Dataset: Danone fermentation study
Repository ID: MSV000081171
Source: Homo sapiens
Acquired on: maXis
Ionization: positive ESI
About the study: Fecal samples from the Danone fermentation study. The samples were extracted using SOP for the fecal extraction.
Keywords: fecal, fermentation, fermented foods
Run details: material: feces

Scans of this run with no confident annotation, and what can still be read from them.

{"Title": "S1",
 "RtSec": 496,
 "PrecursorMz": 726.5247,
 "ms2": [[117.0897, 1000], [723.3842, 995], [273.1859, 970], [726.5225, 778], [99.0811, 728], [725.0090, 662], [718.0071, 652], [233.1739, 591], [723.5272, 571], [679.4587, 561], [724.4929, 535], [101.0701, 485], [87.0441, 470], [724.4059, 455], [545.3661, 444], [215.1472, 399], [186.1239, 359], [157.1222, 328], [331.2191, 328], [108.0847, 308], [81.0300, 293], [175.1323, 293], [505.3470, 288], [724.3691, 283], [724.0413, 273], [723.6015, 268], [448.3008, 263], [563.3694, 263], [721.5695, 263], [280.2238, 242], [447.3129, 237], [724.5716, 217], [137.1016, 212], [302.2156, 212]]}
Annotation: Small ions: 157.1222 C9H17O2+, 87.0441 C4H7O2+.

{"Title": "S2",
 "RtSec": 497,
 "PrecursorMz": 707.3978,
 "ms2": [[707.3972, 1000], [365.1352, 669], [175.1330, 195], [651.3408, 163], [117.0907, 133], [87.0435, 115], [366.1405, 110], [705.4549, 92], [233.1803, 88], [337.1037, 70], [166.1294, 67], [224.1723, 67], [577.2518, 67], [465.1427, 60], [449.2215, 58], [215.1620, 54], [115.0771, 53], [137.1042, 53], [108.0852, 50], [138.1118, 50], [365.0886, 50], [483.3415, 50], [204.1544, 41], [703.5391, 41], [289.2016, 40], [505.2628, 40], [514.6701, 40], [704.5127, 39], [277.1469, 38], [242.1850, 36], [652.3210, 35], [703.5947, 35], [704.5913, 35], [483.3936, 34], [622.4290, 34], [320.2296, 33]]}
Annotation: Small ions: 117.0907 C6H13O2+, 87.0435 C4H7O2+.

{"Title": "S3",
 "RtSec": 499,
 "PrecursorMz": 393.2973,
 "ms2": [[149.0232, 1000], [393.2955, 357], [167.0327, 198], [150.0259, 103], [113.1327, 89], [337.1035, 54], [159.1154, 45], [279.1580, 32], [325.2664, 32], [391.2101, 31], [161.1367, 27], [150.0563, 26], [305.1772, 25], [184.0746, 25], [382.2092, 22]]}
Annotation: Ion formula C22H42NaO4+; adduct and structure open. This ion alone may not settle the call.

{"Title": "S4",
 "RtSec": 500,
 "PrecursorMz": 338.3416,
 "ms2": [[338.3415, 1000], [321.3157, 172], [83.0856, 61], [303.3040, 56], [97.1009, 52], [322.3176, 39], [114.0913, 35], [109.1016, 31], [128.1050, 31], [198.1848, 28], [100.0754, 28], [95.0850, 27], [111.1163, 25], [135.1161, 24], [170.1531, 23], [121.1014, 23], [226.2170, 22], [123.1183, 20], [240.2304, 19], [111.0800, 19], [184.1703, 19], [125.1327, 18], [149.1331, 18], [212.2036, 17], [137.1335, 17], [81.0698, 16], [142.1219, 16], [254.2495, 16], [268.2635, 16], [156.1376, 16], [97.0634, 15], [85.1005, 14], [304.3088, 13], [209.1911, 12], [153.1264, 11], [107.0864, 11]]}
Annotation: A weak lead: FA 22:1 amide, C22H43NO, [M+H]+.
Peak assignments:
- 81.0698 C6H9+
- 83.0856 C6H11+
- 85.1005 C6H13+
- 95.0850 C7H11+
- 97.1009 C7H13+
- 100.0754 C5H10NO+
- 109.1016 C8H13+
- 111.0800 C7H11O+
- 111.1163 C8H15+
- 114.0913 C6H12NO+
- 121.1014 C9H13+
- 125.1327 C9H17+
- 135.1161 C10H15+
- 142.1219 C8H16NO+
- 149.1331 C11H17+
- 153.1264 C10H17O+
- 156.1376 C9H18NO+
- 170.1531 C10H20NO+
- 198.1848 C12H24NO+
- 226.2170 C14H28NO+
- 268.2635 C17H34NO+ (loss of C5H10)
- 303.3040 C22H39+ (loss of H2O + NH3)
- 338.3415 C22H44NO+ (precursor)

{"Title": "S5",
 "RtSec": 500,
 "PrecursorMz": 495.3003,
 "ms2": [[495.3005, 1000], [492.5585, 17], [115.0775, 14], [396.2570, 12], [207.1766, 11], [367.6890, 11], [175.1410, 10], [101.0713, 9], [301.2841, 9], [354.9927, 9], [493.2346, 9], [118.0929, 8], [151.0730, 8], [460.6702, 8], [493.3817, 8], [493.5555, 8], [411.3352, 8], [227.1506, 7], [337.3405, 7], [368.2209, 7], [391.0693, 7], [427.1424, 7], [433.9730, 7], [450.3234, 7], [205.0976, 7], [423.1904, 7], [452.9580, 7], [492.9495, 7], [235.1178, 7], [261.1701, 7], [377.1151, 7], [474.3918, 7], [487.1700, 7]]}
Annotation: Ion formula C29H45NaO3P+; adduct and structure open. This ion alone may not settle the call.

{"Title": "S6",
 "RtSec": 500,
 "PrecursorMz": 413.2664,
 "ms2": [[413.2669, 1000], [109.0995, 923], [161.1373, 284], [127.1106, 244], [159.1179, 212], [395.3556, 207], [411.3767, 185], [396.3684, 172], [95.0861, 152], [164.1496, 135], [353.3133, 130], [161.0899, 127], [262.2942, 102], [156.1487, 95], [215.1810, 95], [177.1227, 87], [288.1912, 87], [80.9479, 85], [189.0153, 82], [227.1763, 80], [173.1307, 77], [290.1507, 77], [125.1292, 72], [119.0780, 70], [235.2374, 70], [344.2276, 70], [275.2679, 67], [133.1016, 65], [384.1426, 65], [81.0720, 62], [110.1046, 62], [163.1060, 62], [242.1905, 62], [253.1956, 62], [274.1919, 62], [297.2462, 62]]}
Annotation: Tentative composition C24H38NaO4+.

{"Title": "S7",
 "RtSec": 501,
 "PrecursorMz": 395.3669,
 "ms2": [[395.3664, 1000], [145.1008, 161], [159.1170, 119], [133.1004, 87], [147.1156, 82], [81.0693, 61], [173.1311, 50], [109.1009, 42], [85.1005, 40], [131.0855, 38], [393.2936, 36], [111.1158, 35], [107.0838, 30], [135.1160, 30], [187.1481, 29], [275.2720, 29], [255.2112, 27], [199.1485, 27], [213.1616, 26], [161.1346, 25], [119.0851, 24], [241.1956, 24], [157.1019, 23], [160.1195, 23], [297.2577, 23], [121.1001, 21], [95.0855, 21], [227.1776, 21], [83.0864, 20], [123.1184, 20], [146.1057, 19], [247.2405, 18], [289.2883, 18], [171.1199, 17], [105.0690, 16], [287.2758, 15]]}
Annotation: Tentative composition C29H47+. Class: Steroids and steroid derivatives.
Peak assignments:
- 81.0693 C6H9+
- 85.1005 C6H13+
- 95.0855 C7H11+
- 105.0690 C8H9+
- 109.1009 C8H13+
- 111.1158 C8H15+
- 119.0851 C9H11+
- 121.1001 C9H13+
- 131.0855 C10H11+
- 133.1004 C10H13+
- 135.1160 C10H15+
- 145.1008 C11H13+
- 147.1156 C11H15+
- 159.1170 C12H15+
- 187.1481 C14H19+
- 199.1485 C15H19+
- 241.1956 C18H25+
- 247.2405 C18H31+
- 255.2112 C19H27+
- 275.2720 C20H35+
- 289.2883 C21H37+
- 297.2577 C22H33+ (loss of C7H14)
- 395.3664 C29H47+ (precursor)
Chance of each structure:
- Ikshusterol, CCC(CCC(C)C1CCC2C3C(O)C=C4CC(O)CCC4(C)C3CCC12C)C(C)C as [M+H-2H2O]+ 0.19
- Stigmast-4-ene-3,6-diol, CCC(CCC(C)C1CCC2C3CC(O)C4=CC(O)CCC4(C)C3CCC12C)C(C)C as [M+H-2H2O]+ 0.04
- CCC(CCC(C)C1CCC2C3C=CC4=CC=CCC4(C)C3CCC12C)C(C)C as [M+H]+ 0.04
- other 0.73

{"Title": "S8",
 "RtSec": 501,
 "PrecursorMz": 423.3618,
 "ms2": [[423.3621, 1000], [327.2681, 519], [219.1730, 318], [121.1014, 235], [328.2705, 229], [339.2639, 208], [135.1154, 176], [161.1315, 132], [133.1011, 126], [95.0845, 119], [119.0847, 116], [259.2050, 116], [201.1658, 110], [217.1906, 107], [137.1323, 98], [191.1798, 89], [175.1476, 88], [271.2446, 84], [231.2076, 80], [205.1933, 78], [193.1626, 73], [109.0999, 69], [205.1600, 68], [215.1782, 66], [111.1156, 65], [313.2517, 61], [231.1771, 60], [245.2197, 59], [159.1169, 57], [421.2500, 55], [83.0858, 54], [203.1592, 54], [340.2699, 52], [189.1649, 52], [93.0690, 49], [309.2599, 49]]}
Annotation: Ion C30H47O+, likely [M+H]+ of C30H46O; structure open.
Peak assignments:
- 83.0858 C6H11+
- 93.0690 C7H9+
- 95.0845 C7H11+
- 111.1156 C8H15+
- 119.0847 C9H11+
- 121.1014 C9H13+
- 133.1011 C10H13+
- 137.1323 C10H17+
- 159.1169 C12H15+
- 161.1315 C12H17+
- 175.1476 C13H19+
- 191.1798 C14H23+
- 215.1782 C16H23+
- 219.1730 C15H23O+
- 259.2050 C18H27O+
- 313.2517 C22H33O+
- 327.2681 C23H35O+ (loss of C7H12)
- 423.3621 C30H47O+ (precursor)
